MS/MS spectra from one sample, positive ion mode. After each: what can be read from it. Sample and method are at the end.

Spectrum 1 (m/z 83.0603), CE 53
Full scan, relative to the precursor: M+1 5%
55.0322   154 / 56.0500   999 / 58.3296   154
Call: Losses from the precursor: HCN to 56.0500. C4H7N2+; most likely C4H6N2 as [M+H]+. No structure assigned. A better scan would help confirm this. Retention time: 13.5 min.
Structure candidates for C4H6N2 [M+H]+, most likely first: Fomepizole, Cc1cn[nH]c1 33%; 1-Methylimidazole, Cn1ccnc1 11%; 4-methylimidazole, Cc1cnc[nH]1 5%; other 51%

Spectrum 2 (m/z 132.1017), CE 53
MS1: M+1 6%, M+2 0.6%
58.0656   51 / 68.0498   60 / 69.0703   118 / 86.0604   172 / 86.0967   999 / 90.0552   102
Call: Losses from the precursor: C3H6 to 90.0552, CH2O2 to 86.0967, C2H6O to 86.0604. Tentatively Leucine, CC(C)CC(N)C(=O)O or a related isomer (C6H13NO2, [M+H]+). Retention time: 13.5 min.
Structure candidates for C6H13NO2 [M+H]+, most likely first: Leucine, CC(C)CC(N)C(=O)O 54%; Isoleucine, CCC(C)C(N)C(=O)O 6%; other 40%

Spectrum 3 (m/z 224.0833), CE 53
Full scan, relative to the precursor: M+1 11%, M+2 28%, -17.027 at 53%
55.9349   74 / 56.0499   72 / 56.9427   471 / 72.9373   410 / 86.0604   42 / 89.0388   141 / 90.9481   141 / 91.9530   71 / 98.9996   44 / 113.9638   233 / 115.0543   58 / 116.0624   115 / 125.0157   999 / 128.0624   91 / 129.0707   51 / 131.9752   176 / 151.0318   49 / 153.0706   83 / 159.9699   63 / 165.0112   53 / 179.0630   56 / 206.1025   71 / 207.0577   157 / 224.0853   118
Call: Losses from the precursor: NH3 to 207.0577. No confident formula. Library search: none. Retention time: 13.5 min.

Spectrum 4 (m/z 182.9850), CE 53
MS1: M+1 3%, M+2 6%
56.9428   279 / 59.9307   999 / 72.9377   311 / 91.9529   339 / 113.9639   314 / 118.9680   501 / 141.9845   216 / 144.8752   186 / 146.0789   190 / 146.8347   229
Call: Reads as inorganic or metal-containing ion. Retention time: 13.5 min.

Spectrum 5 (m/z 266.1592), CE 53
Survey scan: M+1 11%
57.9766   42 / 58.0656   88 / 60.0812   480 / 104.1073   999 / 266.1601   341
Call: Losses from the precursor: C6H10O5 to 104.1073. Assigned ions: 104.1073 C5H14NO+, 60.0812 C3H10N+, 58.0656 C3H8N+. Tentatively C[N+](C)(C)CCOC1OC(CO)C(O)C(O)C1O or a related isomer (C11H24NO6, [M]+). Retention time: 13.5 min.
Structure candidates for C11H24NO6 [M]+, most likely first: C[N+](C)(C)CCOC1OC(CO)C(O)C(O)C1O 28%; C[N+](C)(C)CCOCC1OC(O)C(O)C(O)C1O 5%; other 67%

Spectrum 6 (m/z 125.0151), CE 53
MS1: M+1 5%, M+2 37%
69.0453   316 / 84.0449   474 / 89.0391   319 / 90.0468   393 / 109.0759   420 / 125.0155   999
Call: Losses from the precursor: HCl to 89.0391. Ion formula C7H6Cl+; adduct and structure open. May be an in-source fragment. Retention time: 13.5 min.

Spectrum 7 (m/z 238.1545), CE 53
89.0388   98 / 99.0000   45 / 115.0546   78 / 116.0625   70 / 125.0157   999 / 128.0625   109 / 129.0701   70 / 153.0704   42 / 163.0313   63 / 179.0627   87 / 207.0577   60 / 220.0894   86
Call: No confident formula. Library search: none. The spectrum may be mixed. Retention time: 13.5 min.

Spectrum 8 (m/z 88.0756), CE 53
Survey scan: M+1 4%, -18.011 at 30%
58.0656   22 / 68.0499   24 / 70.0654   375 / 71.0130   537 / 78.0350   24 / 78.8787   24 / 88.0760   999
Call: Losses from the precursor: H2O to 70.0654. C4H10NO+; most likely C4H9NO as [M+H]+. No structure assigned. Retention time: 13.6 min.

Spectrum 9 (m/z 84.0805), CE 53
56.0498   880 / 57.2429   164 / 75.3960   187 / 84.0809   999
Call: Losses from the precursor: C2H4 to 56.0498. C5H10N+; most likely C5H9N as [M+H]+. No structure assigned. A better scan would help confirm this. The spectrum may be mixed. Retention time: 13.6 min.
Structure candidates for C5H9N [M+H]+, most likely first: Pentanenitrile, CCCCC#N 29%; 2-Methylbutyronitrile, CCC(C)C#N 5%; 1-methyl-1-azaspiro[2.2]pentane, CN1CC12CC2 3%; other 63%

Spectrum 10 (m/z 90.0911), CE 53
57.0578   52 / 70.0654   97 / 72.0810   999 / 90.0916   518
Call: Losses from the precursor: H2O to 72.0810. [M+H]+ of C4H11NO; best candidate, uncertain: Dimethylethanolamine, CN(C)CCO. The spectrum may be mixed. Retention time: 13.6 min.
Structure candidates for C4H11NO [M+H]+, most likely first: Dimethylethanolamine, CN(C)CCO 58%; other 42%

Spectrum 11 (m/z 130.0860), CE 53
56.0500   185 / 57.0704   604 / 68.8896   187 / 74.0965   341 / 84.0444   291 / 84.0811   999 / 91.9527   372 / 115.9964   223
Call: Losses from the precursor: CH2O2 to 84.0811. C6H12NO2+; most likely C6H11NO2 as [M+H]+. No structure assigned. The spectrum may be mixed. Retention time: 13.6 min.
Structure candidates for C6H11NO2 [M+H]+, most likely first: Pipecolic acid, O=C(O)C1CCCCN1 20%; cycloleucine, NC1(C(=O)O)CCCC1 4%; 2-imino-3-methylpentanoic acid, CCC(C)C(=N)C(=O)O 4%; N-(2-methylpropyl)-2-oxoacetamide, CC(C)CNC(=O)C=O 3%; other 69%

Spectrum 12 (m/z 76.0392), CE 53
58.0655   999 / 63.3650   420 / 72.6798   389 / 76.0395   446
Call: Ion formula C2H6NO2+; adduct and structure open. A better scan would help confirm this. Much of the strong signal is not assigned to this ion. Retention time: 13.6 min.

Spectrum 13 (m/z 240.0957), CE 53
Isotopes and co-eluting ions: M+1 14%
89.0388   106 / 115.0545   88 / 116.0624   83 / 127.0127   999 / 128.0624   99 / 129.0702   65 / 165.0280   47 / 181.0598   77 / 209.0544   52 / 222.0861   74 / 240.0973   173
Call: Ion formula C13H17ClNO+; adduct and structure open. The selected precursor is its M+2 isotope peak. Retention time: 13.6 min.

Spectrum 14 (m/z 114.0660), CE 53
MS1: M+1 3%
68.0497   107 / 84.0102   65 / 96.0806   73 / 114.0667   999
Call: C4H8N3O+; most likely C4H7N3O as [M+H]+. No structure assigned. Retention time: 13.6 min.

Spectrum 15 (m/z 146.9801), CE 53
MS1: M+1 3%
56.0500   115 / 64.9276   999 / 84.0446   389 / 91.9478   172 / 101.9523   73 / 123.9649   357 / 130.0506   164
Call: Reads as inorganic or metal-containing ion. A better scan would help confirm this. Retention time: 13.6 min.

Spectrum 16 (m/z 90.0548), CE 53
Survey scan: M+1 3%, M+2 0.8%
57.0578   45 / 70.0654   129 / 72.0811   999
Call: Tentative composition C3H8NO2+. Much of the strong signal is not assigned to this ion. Retention time: 13.7 min.

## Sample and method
Species: Rattus norvegicus
Mass spectrometer: Thermo Q Exactive Orbitrap
Study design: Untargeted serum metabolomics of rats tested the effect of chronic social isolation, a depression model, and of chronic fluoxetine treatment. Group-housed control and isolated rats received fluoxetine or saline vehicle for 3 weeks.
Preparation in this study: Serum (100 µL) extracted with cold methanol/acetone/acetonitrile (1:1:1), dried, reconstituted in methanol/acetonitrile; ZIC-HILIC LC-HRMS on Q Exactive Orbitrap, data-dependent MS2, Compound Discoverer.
Health: control (group housed)
Dose: 15 mg/kg/day
Treatment: fluoxetine
Material: serum
Time: 3 weeks treatment
Project: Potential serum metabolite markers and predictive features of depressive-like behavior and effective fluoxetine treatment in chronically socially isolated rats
